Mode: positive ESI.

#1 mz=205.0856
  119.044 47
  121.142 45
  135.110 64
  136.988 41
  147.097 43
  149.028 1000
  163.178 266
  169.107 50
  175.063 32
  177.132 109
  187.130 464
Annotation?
Best ion formula, uncertain: C12H13O3+. A better scan would help confirm this. Some main peaks are unassigned, so the spectrum may be mixed. RT = 10.4 min

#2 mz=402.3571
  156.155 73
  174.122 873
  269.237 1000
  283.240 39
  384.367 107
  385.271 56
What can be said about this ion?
Ion C23H48NO4+, likely [M+H]+ of C23H47NO4; structure open. A better scan would help confirm this. RT = 10.4 min

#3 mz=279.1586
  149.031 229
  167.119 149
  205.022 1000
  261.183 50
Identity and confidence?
Composition C16H23O4+; not identified further. A better scan would help confirm this. Some main peaks are unassigned, so the spectrum may be mixed. RT = 10.5 min

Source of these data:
Species: Homo sapiens
Acquired on: LTQ Velos ETD
Study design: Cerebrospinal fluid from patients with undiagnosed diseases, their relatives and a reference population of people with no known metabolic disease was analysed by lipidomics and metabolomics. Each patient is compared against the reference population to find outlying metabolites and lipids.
Material: cerebrospinal fluid
Clinical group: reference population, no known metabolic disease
Method: LC-MS/MS lipidomics, positive mode
Data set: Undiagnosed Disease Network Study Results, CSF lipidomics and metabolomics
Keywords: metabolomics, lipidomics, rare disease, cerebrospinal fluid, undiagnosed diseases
